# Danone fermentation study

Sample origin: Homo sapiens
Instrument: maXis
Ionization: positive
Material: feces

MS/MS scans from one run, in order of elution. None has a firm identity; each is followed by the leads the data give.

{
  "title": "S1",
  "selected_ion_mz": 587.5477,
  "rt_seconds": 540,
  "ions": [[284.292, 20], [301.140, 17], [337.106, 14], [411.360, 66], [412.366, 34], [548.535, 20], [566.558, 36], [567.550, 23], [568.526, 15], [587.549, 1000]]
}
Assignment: The ion is C36H72N2NaO2+. This ion alone may not settle the call.

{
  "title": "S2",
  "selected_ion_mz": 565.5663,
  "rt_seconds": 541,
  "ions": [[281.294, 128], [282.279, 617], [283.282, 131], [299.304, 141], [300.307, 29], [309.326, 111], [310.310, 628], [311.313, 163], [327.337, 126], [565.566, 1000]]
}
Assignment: Likely N-[2-(hexadecanoylamino)ethyl]octadecanamide, CCCCCCCCCCCCCCCCCC(=O)NCCNC(=O)CCCCCCCCCCCCCCC or a close isomer (C36H72N2O2, [M+H]+). Likely class: Fatty Acyls. Confidence 0.73.
Annotated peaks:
565.566 precursor
327.337 C20H43N2O+
310.310 C20H40NO+
309.326 C20H41N2+
299.304 C18H39N2O+
282.279 C18H36NO+
281.294 C18H37N2+
Structure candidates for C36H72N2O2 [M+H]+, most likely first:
N-[2-(hexadecanoylamino)ethyl]octadecanamide, CCCCCCCCCCCCCCCCCC(=O)NCCNC(=O)CCCCCCCCCCCCCCC, p=73%
something else, p=27%

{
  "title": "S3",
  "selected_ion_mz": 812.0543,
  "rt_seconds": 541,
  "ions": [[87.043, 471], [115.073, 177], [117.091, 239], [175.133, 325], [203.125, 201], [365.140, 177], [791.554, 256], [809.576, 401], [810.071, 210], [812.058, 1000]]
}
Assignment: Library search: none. No formula scored well.

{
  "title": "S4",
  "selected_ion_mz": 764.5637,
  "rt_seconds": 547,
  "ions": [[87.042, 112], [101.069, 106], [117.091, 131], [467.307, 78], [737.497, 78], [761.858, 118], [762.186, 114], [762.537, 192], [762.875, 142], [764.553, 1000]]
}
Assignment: Best ion formula, uncertain: C42H79NNaO9+. This ion alone may not settle the call.

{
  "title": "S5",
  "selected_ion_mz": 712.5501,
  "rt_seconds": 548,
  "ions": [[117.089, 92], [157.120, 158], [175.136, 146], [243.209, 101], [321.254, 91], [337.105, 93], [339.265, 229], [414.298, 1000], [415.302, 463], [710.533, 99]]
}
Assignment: [M+H]+ of C44H73NO6; a weak lead is CCCCCC=CCC=CCCCCCCCC(=O)OC1CCC2(C)C(CCC3C2CC(O)C2(C)C(C(C)CCC(=O)NCC(=O)O)CCC32)C1 or something close to it. Likely class: Steroids and steroid derivatives. A better scan would help confirm this. Confidence 0.54.
Annotated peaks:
414.298 C26H40NO3+
243.209 C18H27+
Structure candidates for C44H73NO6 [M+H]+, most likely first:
CCCCCC=CCC=CCCCCCCCC(=O)OC1CCC2(C)C(CCC3C2CC(O)C2(C)C(C(C)CCC(=O)NCC(=O)O)CCC32)C1, p=54%
something else, p=46%

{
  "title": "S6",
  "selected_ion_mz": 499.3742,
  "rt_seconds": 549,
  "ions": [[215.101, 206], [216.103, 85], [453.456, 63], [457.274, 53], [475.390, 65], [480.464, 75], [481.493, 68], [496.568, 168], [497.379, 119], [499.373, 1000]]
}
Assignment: Best ion formula, uncertain: C30H52NaO4+. A better scan would help confirm this.

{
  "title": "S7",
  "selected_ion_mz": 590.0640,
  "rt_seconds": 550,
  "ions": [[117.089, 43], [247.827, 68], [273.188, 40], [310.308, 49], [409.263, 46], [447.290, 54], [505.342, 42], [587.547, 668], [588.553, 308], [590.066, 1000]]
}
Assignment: Likely inorganic or metal-containing ion. Confidence 0.80.

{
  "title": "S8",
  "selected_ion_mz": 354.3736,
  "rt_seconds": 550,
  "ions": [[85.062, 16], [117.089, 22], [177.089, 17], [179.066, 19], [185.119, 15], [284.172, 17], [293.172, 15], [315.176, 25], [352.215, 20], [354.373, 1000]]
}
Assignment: Best ion formula, uncertain: C23H48NO+. A better scan would help confirm this.

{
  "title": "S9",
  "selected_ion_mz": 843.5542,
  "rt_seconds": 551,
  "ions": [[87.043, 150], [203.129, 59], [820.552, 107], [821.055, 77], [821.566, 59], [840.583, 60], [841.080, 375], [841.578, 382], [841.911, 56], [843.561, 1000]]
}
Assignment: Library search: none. No formula scored well.

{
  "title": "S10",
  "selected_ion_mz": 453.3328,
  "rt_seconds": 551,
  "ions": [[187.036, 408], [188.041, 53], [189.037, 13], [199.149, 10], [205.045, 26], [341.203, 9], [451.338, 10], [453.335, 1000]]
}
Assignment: Best ion formula, uncertain: C30H45O3+. A better scan would help confirm this.

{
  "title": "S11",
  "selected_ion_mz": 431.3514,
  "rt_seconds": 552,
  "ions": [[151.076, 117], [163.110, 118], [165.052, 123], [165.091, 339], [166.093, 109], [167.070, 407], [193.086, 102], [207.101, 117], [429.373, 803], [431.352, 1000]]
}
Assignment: Best ion formula, uncertain: C28H47O3+. A better scan would help confirm this. Confidence 0.74.
Annotated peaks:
431.352 precursor
207.101 C12H15O3+
193.086 C11H13O3+
167.070 C9H11O3+
165.091 C10H13O2+
151.076 C9H11O2+

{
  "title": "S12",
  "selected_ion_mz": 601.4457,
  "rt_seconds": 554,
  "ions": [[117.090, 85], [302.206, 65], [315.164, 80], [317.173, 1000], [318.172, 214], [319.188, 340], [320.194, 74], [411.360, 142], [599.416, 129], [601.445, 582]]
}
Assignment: Best ion formula, uncertain: C37H61O6+. Confidence 0.59.
Annotated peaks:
601.445 precursor
411.360 C29H47O+ (loss of C8H14O5)
317.173 C19H25O4+

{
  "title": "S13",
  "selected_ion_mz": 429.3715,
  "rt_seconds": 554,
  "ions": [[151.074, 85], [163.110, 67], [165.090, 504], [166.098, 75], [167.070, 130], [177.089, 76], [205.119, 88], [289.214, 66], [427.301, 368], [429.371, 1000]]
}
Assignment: The ion is C29H49O2+.

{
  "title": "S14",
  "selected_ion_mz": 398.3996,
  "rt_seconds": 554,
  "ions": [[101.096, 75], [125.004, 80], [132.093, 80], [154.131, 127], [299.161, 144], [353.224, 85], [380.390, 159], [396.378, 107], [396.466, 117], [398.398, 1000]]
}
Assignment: Best ion formula, uncertain: C25H52NO2+. A better scan would help confirm this.

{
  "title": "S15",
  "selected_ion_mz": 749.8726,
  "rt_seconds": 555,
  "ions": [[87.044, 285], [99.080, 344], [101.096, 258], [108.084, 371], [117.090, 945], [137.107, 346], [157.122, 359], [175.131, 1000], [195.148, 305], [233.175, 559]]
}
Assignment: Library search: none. No formula scored well. Small ions: 137.107 C8H13N2+, 101.096 C6H13O+, 99.080 C6H11O+, 87.044 C4H7O2+.

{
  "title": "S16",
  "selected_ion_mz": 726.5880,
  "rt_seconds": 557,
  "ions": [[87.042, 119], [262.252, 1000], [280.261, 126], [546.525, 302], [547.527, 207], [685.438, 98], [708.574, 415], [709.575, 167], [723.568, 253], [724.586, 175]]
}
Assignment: Tentatively the lipid HexCer 36:2;O2 (C42H79NO8, [M+H]+). Confidence 0.62.
Annotated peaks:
708.574 C42H78NO7+ (loss of H2O)
546.525 C36H68NO2+ (loss of C6H12O6)
262.252 C18H32N+

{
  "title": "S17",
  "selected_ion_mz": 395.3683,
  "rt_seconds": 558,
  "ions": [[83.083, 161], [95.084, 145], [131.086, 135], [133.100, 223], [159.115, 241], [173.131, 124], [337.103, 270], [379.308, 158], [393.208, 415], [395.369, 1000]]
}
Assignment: The ion is C29H47+. A better scan would help confirm this. Some main peaks are unassigned, so the spectrum may be mixed.

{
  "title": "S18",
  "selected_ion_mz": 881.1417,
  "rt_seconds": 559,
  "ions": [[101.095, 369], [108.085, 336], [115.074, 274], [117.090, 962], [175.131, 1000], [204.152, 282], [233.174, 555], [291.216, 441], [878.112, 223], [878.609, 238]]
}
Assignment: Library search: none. No formula scored well.

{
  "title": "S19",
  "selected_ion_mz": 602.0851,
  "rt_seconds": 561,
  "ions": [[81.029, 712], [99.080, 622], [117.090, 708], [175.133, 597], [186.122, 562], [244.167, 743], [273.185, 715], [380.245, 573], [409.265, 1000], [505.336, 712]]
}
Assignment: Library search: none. No formula scored well.

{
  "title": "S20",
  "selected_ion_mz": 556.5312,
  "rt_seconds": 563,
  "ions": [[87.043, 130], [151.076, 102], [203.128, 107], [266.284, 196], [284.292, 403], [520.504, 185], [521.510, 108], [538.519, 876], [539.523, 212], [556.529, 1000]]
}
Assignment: The ion is C34H70NO4+. A better scan would help confirm this.

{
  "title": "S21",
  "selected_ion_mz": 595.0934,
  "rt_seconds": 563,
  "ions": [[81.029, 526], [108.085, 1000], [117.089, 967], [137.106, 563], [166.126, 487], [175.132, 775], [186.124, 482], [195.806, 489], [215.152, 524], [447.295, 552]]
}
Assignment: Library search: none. No formula scored well. Small ions: 137.106 C8H13N2+.

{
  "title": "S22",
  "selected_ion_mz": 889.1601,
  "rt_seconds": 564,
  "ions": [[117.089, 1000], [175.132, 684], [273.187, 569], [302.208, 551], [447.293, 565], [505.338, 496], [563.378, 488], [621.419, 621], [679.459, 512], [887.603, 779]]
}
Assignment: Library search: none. No formula scored well.

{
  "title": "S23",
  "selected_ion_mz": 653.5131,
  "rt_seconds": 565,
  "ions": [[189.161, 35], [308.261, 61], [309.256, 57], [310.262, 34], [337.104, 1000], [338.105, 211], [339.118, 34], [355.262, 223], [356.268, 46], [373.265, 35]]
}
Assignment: The ion is C42H69O5+. A better scan would help confirm this.

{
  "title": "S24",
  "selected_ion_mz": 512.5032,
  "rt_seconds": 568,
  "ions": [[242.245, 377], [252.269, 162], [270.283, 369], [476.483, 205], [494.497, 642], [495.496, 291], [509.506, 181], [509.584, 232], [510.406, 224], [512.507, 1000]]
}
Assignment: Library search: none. No formula scored well. Precursor loses 2 H2O to 476.483.

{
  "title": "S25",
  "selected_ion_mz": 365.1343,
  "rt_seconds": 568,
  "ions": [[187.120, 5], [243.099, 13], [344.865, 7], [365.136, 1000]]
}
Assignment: Best ion formula, uncertain: C20H22NaO5+. A better scan would help confirm this. Confidence 0.79.
Annotated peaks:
365.136 precursor
243.099 C13H16NaO3+ (loss of C7H6O2)
Structure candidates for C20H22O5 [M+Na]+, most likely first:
Di(propylene glycol) dibenzoate, CC(COCC(C)OC(=O)c1ccccc1)OC(=O)c1ccccc1, p=27%
something else, p=73%

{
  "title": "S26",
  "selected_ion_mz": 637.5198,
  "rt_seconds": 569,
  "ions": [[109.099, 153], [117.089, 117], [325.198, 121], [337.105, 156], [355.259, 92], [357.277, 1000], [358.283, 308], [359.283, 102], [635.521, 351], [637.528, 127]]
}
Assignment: Best ion formula, uncertain: C42H69O4+. A better scan would help confirm this.

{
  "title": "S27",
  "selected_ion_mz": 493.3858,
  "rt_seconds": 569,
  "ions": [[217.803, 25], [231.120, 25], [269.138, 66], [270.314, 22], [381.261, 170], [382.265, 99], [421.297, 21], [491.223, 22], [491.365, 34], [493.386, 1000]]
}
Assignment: Best ion formula, uncertain: C28H54NaO5+. A better scan would help confirm this.

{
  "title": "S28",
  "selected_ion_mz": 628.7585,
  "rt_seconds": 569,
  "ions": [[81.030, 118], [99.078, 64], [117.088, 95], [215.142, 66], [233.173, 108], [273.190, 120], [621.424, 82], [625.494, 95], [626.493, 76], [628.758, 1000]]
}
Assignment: Likely inorganic or metal-containing ion. A better scan would help confirm this. Confidence 0.68.

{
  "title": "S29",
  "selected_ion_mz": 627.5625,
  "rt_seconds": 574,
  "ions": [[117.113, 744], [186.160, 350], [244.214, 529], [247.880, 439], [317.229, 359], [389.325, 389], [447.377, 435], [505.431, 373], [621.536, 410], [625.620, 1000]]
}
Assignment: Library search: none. No formula scored well. Small ions: 117.113 C4H13N4+.

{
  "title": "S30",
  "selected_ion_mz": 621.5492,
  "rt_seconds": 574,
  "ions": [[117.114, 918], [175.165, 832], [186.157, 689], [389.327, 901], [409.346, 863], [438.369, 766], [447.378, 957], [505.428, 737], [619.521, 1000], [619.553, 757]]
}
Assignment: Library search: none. No formula scored well. Small ions: 117.114 C4H13N4+.

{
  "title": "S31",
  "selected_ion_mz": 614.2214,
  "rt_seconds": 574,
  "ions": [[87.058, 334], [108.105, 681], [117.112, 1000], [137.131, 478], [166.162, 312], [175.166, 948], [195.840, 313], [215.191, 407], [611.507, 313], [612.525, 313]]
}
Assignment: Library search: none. No formula scored well.

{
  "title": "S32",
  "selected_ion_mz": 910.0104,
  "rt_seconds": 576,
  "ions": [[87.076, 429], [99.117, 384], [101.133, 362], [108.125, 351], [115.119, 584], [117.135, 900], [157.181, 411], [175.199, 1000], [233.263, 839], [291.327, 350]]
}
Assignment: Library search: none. No formula scored well. Small ions: 101.133 C7H17+, 99.117 C7H15+.

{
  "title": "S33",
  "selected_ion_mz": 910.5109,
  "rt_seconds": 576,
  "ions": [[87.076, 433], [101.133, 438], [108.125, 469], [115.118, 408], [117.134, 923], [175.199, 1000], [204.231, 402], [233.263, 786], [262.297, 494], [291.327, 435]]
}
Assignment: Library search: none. No formula scored well. Small ions: 101.133 C7H17+.

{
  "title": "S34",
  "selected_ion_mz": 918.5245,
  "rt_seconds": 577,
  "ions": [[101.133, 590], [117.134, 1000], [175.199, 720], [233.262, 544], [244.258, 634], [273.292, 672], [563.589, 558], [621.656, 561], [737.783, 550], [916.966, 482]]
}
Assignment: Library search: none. No formula scored well. Small ions: 101.133 C7H17+.
